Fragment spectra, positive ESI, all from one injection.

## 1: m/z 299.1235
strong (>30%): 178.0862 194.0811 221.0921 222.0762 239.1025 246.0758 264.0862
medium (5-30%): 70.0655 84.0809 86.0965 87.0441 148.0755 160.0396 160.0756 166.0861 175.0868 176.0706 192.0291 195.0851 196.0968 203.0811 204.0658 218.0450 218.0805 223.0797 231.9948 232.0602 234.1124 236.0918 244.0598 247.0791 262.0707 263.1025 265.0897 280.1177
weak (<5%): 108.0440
Composition C13H19N2O6+; not identified further. This scan alone may not settle the call. Retention 0.8 min.
Annotated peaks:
  m/z 70.0655 C4H8N+
  m/z 84.0809 C5H10N+
  m/z 86.0965 C5H12N+
  m/z 87.0441 C4H7O2+
  m/z 108.0440 C6H6NO+ (C7H13NO5 lost)
  m/z 148.0755 C9H10NO+ (C4H9NO5 lost)
  m/z 160.0396 C9H6NO2+ (C4H13NO4 lost)
  m/z 160.0756 C10H10NO+ (C3H9NO5 lost)
  m/z 166.0861 C9H12NO2+ (C4H7NO4 lost)
  m/z 175.0868 C10H11N2O+ (C3H8O5 lost)
  m/z 176.0706 C10H10NO2+ (C3H9NO4 lost)
  m/z 178.0862 C10H12NO2+ (C3H7NO4 lost)
  m/z 194.0811 C10H12NO3+ (C3H7NO3 lost)
  m/z 196.0968 C10H14NO3+ (C3H5NO3 lost)
  m/z 203.0811 C11H11N2O2+ (C2H8O4 lost)
  m/z 204.0658 C11H10NO3+ (C2H9NO3 lost)
  m/z 218.0450 C11H8NO4+ (C2H11NO2 lost)
  m/z 218.0805 C12H12NO3+ (CH7NO3 lost)
  m/z 221.0921 C11H13N2O3+ (C2H6O3 lost)
  m/z 222.0762 C11H12NO4+ (C2H7NO2 lost)
  m/z 232.0602 C12H10NO4+ (CH9NO2 lost)
  m/z 236.0918 C12H14NO4+ (CH5NO2 lost)
  m/z 239.1025 C11H15N2O4+ (C2H4O2 lost)
  m/z 246.0758 C13H12NO4+ (2 H2O + NH3 lost)
  m/z 263.1025 C13H15N2O4+ (2 H2O lost)
  m/z 264.0862 C13H14NO5+ (H2O + NH3 lost)

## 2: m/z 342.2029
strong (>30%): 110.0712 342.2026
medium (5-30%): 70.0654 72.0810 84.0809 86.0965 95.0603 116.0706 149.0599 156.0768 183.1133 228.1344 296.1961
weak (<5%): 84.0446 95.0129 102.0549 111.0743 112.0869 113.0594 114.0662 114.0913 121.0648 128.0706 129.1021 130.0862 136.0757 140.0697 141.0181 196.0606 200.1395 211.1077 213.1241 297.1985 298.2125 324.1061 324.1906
C16H28N3O5+; most likely C16H27N3O5 as [M+H]+. No structure assigned. This scan alone may not settle the call. Retention 0.8 min.
Annotated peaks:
  m/z 70.0654 C4H8N+
  m/z 72.0810 C4H10N+
  m/z 84.0809 C5H10N+
  m/z 86.0965 C5H12N+
  m/z 95.0603 C5H7N2+
  m/z 110.0712 C5H8N3+
  m/z 112.0869 C5H10N3+
  m/z 114.0662 C4H8N3O+
  m/z 114.0913 C6H12NO+
  m/z 116.0706 C5H10NO2+
  m/z 129.1021 C6H13N2O+
  m/z 130.0862 C6H12NO2+
  m/z 149.0599 C9H9O2+ (C7H19N3O3 lost)
  m/z 156.0768 C6H10N3O2+ (C10H18O3 lost)
  m/z 183.1133 C9H15N2O2+ (C7H13NO3 lost)
  m/z 200.1395 C9H18N3O2+ (C7H10O3 lost)
  m/z 211.1077 C10H15N2O3+ (C6H13NO2 lost)
  m/z 213.1241 C10H17N2O3+ (C6H11NO2 lost)
  m/z 228.1344 C10H18N3O3+ (C6H10O2 lost)
  m/z 296.1961 C15H26N3O3+ (CH2O2 lost)
  m/z 342.2026 precursor
Structure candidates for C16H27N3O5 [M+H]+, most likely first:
  7% CCC(C)C(NC(=O)C1CC(O)CN1C(=O)C1CCCN1)C(=O)O (in silico)
  4% CC(C)CC(NC(=O)C1CC(O)CN1C(=O)C1CCCN1)C(=O)O (in silico)
  89% something else

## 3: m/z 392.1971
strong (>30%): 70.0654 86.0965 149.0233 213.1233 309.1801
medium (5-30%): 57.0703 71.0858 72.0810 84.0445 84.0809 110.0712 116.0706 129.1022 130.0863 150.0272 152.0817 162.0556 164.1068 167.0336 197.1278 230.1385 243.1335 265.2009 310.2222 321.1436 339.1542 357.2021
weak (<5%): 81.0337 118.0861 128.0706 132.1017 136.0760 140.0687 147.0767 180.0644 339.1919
Low-mass fragments fit 152.0817 C7H10N3O+, 130.0863 C6H12NO2+, 116.0706 C5H10NO2+, 110.0712 C5H8N3+, 86.0965 C5H12N+, 84.0809 C5H10N+, 84.0445 C4H6NO+, 72.0810 C4H10N+, 71.0858 C5H11+, 70.0654 C4H8N+, 57.0703 C4H9+. Retention 0.8 min.

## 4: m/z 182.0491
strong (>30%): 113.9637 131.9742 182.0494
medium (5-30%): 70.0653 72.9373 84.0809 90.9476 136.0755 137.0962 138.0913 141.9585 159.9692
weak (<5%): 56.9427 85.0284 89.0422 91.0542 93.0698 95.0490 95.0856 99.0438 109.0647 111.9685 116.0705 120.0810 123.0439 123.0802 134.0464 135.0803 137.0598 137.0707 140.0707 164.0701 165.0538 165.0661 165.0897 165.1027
Likely iron adduct ion: FeC7H14N2+. Retention 0.8 min.

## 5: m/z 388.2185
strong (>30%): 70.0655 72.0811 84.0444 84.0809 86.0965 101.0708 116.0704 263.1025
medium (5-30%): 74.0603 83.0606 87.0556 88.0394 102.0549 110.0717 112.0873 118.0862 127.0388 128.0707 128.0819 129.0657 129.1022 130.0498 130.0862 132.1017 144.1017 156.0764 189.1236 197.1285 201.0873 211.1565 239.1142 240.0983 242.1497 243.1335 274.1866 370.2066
Tentative composition C16H30N5O6+. Retention 0.8 min.
Annotated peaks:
  m/z 70.0655 C4H8N+
  m/z 72.0811 C4H10N+
  m/z 74.0603 C3H8NO+
  m/z 83.0606 C4H7N2+
  m/z 84.0444 C4H6NO+
  m/z 84.0809 C5H10N+
  m/z 86.0965 C5H12N+
  m/z 87.0556 C3H7N2O+
  m/z 88.0394 C3H6NO2+
  m/z 101.0708 C4H9N2O+
  m/z 102.0549 C4H8NO2+
  m/z 110.0717 C5H8N3+
  m/z 112.0873 C5H10N3+
  m/z 116.0704 C5H10NO2+
  m/z 118.0862 C5H12NO2+
  m/z 127.0388 C6H7O3+
  m/z 128.0707 C6H10NO2+
  m/z 128.0819 C5H10N3O+
  m/z 129.0657 C5H9N2O2+
  m/z 129.1022 C6H13N2O+
  m/z 130.0498 C5H8NO3+
  m/z 130.0862 C6H12NO2+
  m/z 132.1017 C6H14NO2+
  m/z 144.1017 C7H14NO2+
  m/z 156.0764 C6H10N3O2+
  m/z 189.1236 C8H17N2O3+ (C8H13N3O3 lost)
  m/z 197.1285 C10H17N2O2+ (C6H13N3O4 lost)
  m/z 201.0873 C8H13N2O4+ (C8H17N3O2 lost)
  m/z 239.1142 C10H15N4O3+ (C6H15NO3 lost)
  m/z 240.0983 C10H14N3O4+ (C6H16N2O2 lost)
  m/z 242.1497 C11H20N3O3+ (C5H10N2O3 lost)
  m/z 243.1335 C11H19N2O4+ (C5H11N3O2 lost)
  m/z 263.1025 C13H15N2O4+ (C3H15N3O2 lost)
  m/z 274.1866 C11H24N5O3+ (C5H6O3 lost)
  m/z 370.2066 C16H28N5O5+ (H2O lost)

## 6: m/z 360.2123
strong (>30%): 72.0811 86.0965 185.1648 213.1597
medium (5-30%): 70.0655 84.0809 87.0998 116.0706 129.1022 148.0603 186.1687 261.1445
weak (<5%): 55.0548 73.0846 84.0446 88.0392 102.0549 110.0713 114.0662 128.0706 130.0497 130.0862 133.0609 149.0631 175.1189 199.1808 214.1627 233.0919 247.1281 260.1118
[M+H]+ of C16H29N3O6; a weak lead is Ile-Val-Glu, CCC(C)C(N)C(=O)NC(C(=O)NC(CCC(=O)O)C(=O)O)C(C)C or something close to it. Class: Polypeptides. Retention 0.8 min.
Annotated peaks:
  m/z 70.0655 C4H8N+
  m/z 72.0811 C4H10N+
  m/z 84.0809 C5H10N+
  m/z 86.0965 C5H12N+
  m/z 116.0706 C5H10NO2+
  m/z 129.1022 C6H13N2O+
  m/z 130.0497 C5H8NO3+
  m/z 148.0603 C5H10NO4+
  m/z 185.1648 C10H21N2O+ (C6H9NO5 lost)
  m/z 213.1597 C11H21N2O2+ (C5H9NO4 lost)
  m/z 260.1118 C11H18NO6+ (C5H12N2 lost)
  m/z 261.1445 C11H21N2O5+ (C5H9NO lost)
Structure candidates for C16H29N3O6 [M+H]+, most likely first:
  18% Leu-Val-Glu, CC(C)CC(N)C(=O)NC(C(=O)NC(CCC(=O)O)C(=O)O)C(C)C
  9% Ile-Val-Glu, CCC(C)C(N)C(=O)NC(C(=O)NC(CCC(=O)O)C(=O)O)C(C)C
  4% Val-Leu-Glu, CC(C)CC(NC(=O)C(N)C(C)C)C(=O)NC(CCC(=O)O)C(=O)O
  69% something else

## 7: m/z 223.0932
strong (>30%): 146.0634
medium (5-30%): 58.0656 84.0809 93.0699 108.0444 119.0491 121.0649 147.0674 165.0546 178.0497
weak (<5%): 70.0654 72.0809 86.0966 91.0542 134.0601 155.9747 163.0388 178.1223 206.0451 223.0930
Tentative composition C10H16NaO4+. Another ion of the same compound would help confirm this. Much of the strong signal is not assigned to this ion. Retention 0.8 min.

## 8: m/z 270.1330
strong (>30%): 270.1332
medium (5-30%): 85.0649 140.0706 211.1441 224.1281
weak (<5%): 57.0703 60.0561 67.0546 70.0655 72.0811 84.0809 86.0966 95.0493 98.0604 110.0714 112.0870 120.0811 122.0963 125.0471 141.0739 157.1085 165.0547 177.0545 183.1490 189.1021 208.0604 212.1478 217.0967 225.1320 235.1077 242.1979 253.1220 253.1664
Tentative composition C13H20NO5+. Another ion of the same compound would help confirm this. Retention 0.8 min.
Annotated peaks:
  m/z 67.0546 C5H7+
  m/z 70.0655 C4H8N+
  m/z 84.0809 C5H10N+ (C8H10O5 lost)
  m/z 85.0649 C5H9O+ (C8H11NO4 lost)
  m/z 86.0966 C5H12N+ (C8H8O5 lost)
  m/z 140.0706 C7H10NO2+ (C6H10O3 lost)
  m/z 224.1281 C12H18NO3+ (CH2O2 lost)
  m/z 270.1332 precursor

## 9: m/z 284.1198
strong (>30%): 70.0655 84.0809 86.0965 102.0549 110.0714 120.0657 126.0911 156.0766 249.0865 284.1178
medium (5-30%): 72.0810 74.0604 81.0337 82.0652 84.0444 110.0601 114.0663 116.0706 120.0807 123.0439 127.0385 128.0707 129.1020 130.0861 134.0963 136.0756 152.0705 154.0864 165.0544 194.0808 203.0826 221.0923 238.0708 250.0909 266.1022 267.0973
Low-mass fragments fit 156.0766 C6H10N3O2+, 154.0864 C8H12NO2+, 128.0707 C6H10NO2+, 120.0807 C8H10N+, 116.0706 C5H10NO2+, 110.0601 C6H8NO+, 102.0549 C4H8NO2+, 86.0965 C5H12N+, 84.0809 C5H10N+, 84.0444 C4H6NO+, 82.0652 C5H8N+, 81.0337 C5H5O+, 74.0604 C3H8NO+, 72.0810 C4H10N+, 70.0655 C4H8N+. Retention 0.9 min.

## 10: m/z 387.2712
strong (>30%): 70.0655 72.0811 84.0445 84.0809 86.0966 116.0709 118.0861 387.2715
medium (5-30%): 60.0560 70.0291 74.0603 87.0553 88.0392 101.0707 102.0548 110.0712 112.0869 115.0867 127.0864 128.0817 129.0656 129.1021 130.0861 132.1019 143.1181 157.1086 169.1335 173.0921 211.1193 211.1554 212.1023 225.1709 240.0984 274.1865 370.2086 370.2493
[M+H]+ of C17H34N6O4; a weak lead is isoleucylvalylarginine, CCC(C)C(N)C(=O)NC(C(=O)NC(CCCN=C(N)N)C(=O)O)C(C)C or something close to it. Class: Polypeptides. Retention 0.9 min.
Annotated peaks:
  m/z 70.0291 C3H4NO+
  m/z 70.0655 C4H8N+
  m/z 72.0811 C4H10N+
  m/z 74.0603 C3H8NO+
  m/z 84.0445 C4H6NO+
  m/z 84.0809 C5H10N+
  m/z 86.0966 C5H12N+
  m/z 87.0553 C3H7N2O+
  m/z 88.0392 C3H6NO2+
  m/z 101.0707 C4H9N2O+
  m/z 102.0548 C4H8NO2+
  m/z 110.0712 C5H8N3+
  m/z 112.0869 C5H10N3+
  m/z 115.0867 C5H11N2O+
  m/z 116.0709 C5H10NO2+
  m/z 118.0861 C5H12NO2+
  m/z 127.0864 C6H11N2O+
  m/z 128.0817 C5H10N3O+
  m/z 129.0656 C5H9N2O2+
  m/z 129.1021 C6H13N2O+
  m/z 130.0861 C6H12NO2+
  m/z 132.1019 C6H14NO2+
  m/z 143.1181 C7H15N2O+
  m/z 157.1086 C6H13N4O+
  m/z 169.1335 C9H17N2O+
  m/z 173.0921 C7H13N2O3+
  m/z 211.1193 C9H15N4O2+ (C8H20N2O2 lost)
  m/z 211.1554 C10H19N4O+ (C7H16N2O3 lost)
  m/z 212.1023 C9H14N3O3+ (C8H21N3O lost)
  m/z 225.1709 C11H21N4O+ (C6H14N2O3 lost)
  m/z 274.1865 C11H24N5O3+ (C6H11NO lost)
  m/z 387.2715 precursor

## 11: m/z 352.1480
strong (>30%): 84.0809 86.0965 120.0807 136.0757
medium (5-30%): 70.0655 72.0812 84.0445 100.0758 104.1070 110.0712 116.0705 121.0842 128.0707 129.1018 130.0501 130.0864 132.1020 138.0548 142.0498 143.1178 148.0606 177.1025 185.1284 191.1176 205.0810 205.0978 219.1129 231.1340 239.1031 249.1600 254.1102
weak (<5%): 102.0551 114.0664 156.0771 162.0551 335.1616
C16H22N3O6+; most likely C16H21N3O6 as [M+H]+. No structure assigned. This scan alone may not settle the call. Retention 0.9 min.
Annotated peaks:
  m/z 70.0655 C4H8N+
  m/z 72.0812 C4H10N+
  m/z 84.0445 C4H6NO+
  m/z 84.0809 C5H10N+
  m/z 86.0965 C5H12N+
  m/z 100.0758 C5H10NO+
  m/z 102.0551 C4H8NO2+
  m/z 104.1070 C5H14NO+
  m/z 110.0712 C5H8N3+
  m/z 114.0664 C4H8N3O+
  m/z 116.0705 C5H10NO2+
  m/z 120.0807 C8H10N+
  m/z 128.0707 C6H10NO2+
  m/z 129.1018 C6H13N2O+
  m/z 130.0501 C5H8NO3+
  m/z 130.0864 C6H12NO2+
  m/z 132.1020 C6H14NO2+
  m/z 136.0757 C8H10NO+
  m/z 138.0548 C7H8NO2+
  m/z 142.0498 C6H8NO3+
  m/z 143.1178 C7H15N2O+
  m/z 148.0606 C5H10NO4+
  m/z 156.0771 C6H10N3O2+ (C10H12O4 lost)
  m/z 162.0551 C9H8NO2+ (C7H14N2O4 lost)
  m/z 177.1025 C10H13N2O+ (C6H9NO5 lost)
  m/z 185.1284 C9H17N2O2+ (C7H5NO4 lost)
  m/z 191.1176 C11H15N2O+ (C5H7NO5 lost)
  m/z 205.0810 C7H13N2O5+ (C9H9NO lost)
  m/z 205.0978 C11H13N2O2+ (C5H9NO4 lost)
  m/z 219.1129 C12H15N2O2+ (C4H7NO4 lost)
  m/z 231.1340 C10H19N2O4+ (C6H3NO2 lost)
  m/z 239.1031 C11H15N2O4+ (C5H7NO2 lost)
  m/z 249.1600 C14H21N2O2+ (C2HNO4 lost)

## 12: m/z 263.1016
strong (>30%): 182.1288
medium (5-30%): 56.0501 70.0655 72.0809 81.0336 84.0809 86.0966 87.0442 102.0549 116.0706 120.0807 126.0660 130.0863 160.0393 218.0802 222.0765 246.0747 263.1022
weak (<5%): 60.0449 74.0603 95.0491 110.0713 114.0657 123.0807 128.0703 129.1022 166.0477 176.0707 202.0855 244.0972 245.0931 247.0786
Tentative composition C13H15N2O4+. Another ion of the same compound would help confirm this. Retention 0.9 min.

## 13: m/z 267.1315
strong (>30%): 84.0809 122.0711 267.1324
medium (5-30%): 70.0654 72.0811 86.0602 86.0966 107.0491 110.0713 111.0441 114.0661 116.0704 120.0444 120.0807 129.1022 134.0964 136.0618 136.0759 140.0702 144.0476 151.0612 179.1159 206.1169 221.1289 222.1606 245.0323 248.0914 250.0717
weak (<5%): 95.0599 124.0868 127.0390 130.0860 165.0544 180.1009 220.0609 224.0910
C11H20N2NaO4+; most likely C11H20N2O4 as [M+Na]+. No structure assigned. Class: Carboxylic acids and derivatives. Another ion of the same compound would help confirm this. Retention 0.9 min.
Annotated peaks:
  m/z 70.0654 C4H8N+ (C7H12NNaO4 lost)
  m/z 72.0811 C4H10N+ (C7H10NNaO4 lost)
  m/z 84.0809 C5H10N+ (C6H10NNaO4 lost)
  m/z 86.0602 C4H8NO+ (C7H12NNaO3 lost)
  m/z 86.0966 C5H12N+ (C6H8NNaO4 lost)
  m/z 95.0599 C5H7N2+ (C6H13NaO4 lost)
  m/z 107.0491 C7H7O+ (C4H13N2NaO3 lost)
  m/z 111.0441 C6H7O2+ (C5H13N2NaO2 lost)
  m/z 116.0704 C5H10NO2+ (C6H10NNaO2 lost)
  m/z 120.0444 C7H6NO+ (C4H14NNaO3 lost)
  m/z 120.0807 C8H10N+ (C3H10NNaO4 lost)
  m/z 127.0390 C6H7O3+ (C5H13N2NaO lost)
  m/z 129.1022 C6H13N2O+ (C5H7NaO3 lost)
  m/z 130.0860 C6H12NO2+ (C5H8NNaO2 lost)
  m/z 134.0964 C9H12N+ (C2H8NNaO4 lost)
  m/z 136.0759 C8H10NO+ (C3H10NNaO3 lost)
  m/z 140.0702 C7H10NO2+ (C4H10NNaO2 lost)
  m/z 165.0544 C9H9O3+ (C2H11N2NaO lost)
  m/z 179.1159 C8H16N2NaO+ (C3H4O3 lost)
  m/z 180.1009 C10H14NO2+ (CH6NNaO2 lost)
  m/z 267.1324 precursor

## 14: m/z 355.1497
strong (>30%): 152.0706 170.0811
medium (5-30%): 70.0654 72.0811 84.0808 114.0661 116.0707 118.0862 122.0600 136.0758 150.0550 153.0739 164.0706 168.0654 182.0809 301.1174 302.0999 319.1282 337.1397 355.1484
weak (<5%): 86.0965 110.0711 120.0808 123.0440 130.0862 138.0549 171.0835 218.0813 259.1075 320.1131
C16H23N2O7+; most likely C16H22N2O7 as [M+H]+. No structure assigned. Retention 0.9 min.
Annotated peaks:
  m/z 70.0654 C4H8N+
  m/z 72.0811 C4H10N+
  m/z 84.0808 C5H10N+
  m/z 86.0965 C5H12N+
  m/z 116.0707 C5H10NO2+
  m/z 118.0862 C5H12NO2+
  m/z 122.0600 C7H8NO+
  m/z 123.0440 C7H7O2+
  m/z 130.0862 C6H12NO2+
  m/z 136.0758 C8H10NO+
  m/z 150.0550 C8H8NO2+
  m/z 152.0706 C8H10NO2+
  m/z 164.0706 C9H10NO2+ (C7H13NO5 lost)
  m/z 168.0654 C8H10NO3+ (C8H13NO4 lost)
  m/z 170.0811 C8H12NO3+ (C8H11NO4 lost)
  m/z 182.0809 C9H12NO3+ (C7H11NO4 lost)
  m/z 259.1075 C14H15N2O3+ (C2H8O4 lost)
  m/z 301.1174 C16H17N2O4+ (3 H2O lost)
  m/z 319.1282 C16H19N2O5+ (2 H2O lost)
  m/z 337.1397 C16H21N2O6+ (H2O lost)
  m/z 355.1484 precursor

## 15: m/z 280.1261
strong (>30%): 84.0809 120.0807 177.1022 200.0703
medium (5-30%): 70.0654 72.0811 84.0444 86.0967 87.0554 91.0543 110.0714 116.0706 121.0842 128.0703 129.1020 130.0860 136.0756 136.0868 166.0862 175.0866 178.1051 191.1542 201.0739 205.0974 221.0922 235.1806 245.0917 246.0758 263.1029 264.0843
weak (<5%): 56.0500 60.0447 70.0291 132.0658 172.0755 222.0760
Low-mass fragments fit 136.0868 C7H10N3+, 120.0807 C8H10N+, 116.0706 C5H10NO2+, 91.0543 C7H7+, 87.0554 C3H7N2O+, 86.0967 C5H12N+, 84.0809 C5H10N+, 84.0444 C4H6NO+, 72.0811 C4H10N+, 70.0654 C4H8N+. Tentative formulas, best first: C11H19N3NaO4+ (score 0.10, explains 80%). Retention 0.9 min.

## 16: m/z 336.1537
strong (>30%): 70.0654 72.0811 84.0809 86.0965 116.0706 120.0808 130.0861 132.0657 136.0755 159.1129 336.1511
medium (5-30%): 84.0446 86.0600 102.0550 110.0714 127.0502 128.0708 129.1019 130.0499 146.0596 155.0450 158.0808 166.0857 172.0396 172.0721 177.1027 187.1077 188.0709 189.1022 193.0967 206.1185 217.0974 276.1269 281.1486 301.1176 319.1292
C16H22N3O5+; most likely C16H21N3O5 as [M+H]+. No structure assigned. Class: Carboxylic acids and derivatives. Retention 0.9 min.
Annotated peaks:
  m/z 70.0654 C4H8N+
  m/z 72.0811 C4H10N+
  m/z 84.0446 C4H6NO+
  m/z 84.0809 C5H10N+
  m/z 86.0600 C4H8NO+
  m/z 86.0965 C5H12N+
  m/z 102.0550 C4H8NO2+
  m/z 110.0714 C5H8N3+
  m/z 116.0706 C5H10NO2+
  m/z 120.0808 C8H10N+
  m/z 127.0502 C5H7N2O2+
  m/z 128.0708 C6H10NO2+
  m/z 129.1019 C6H13N2O+
  m/z 130.0499 C5H8NO3+
  m/z 130.0861 C6H12NO2+
  m/z 132.0657 C5H10NO3+
  m/z 136.0755 C8H10NO+
  m/z 146.0596 C9H8NO+ (C7H14N2O4 lost)
  m/z 155.0450 C6H7N2O3+ (C10H15NO2 lost)
  m/z 158.0808 C7H12NO3+ (C9H10N2O2 lost)
  m/z 159.1129 C7H15N2O2+ (C9H7NO3 lost)
  m/z 166.0857 C9H12NO2+ (C7H10N2O3 lost)
  m/z 172.0396 C10H6NO2+ (C6H16N2O3 lost)
  m/z 172.0721 C6H10N3O3+ (C10H12O2 lost)
  m/z 177.1027 C10H13N2O+ (C6H9NO4 lost)
  m/z 187.1077 C8H15N2O3+ (C8H7NO2 lost)
  m/z 188.0709 C11H10NO2+ (C5H12N2O3 lost)
  m/z 189.1022 C11H13N2O+ (C5H9NO4 lost)
  m/z 193.0967 C10H13N2O2+ (C6H9NO3 lost)
  m/z 206.1185 C12H16NO2+ (C4H6N2O3 lost)
  m/z 217.0974 C12H13N2O2+ (C4H9NO3 lost)
  m/z 281.1486 C14H21N2O4+ (C2HNO lost)
  m/z 301.1176 C16H17N2O4+ (H2O + NH3 lost)
  m/z 319.1292 C16H19N2O5+ (NH3 lost)
Structure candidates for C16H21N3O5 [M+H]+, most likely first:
  14% Gly-Tyr-Pro, NCC(=O)NC(Cc1ccc(O)cc1)C(=O)N1CCCC1C(=O)O
  86% something else

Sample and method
Source: Mus musculus
MS platform: Q Exactive
Preparation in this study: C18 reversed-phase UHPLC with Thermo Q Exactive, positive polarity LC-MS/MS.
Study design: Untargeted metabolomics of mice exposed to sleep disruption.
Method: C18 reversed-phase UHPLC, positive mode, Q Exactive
Strain: C57BL/6N
Treatment: sleep disruption (group not specified)
Study: ONR MouseStudy
Tags: Sleep disruption
MassIVE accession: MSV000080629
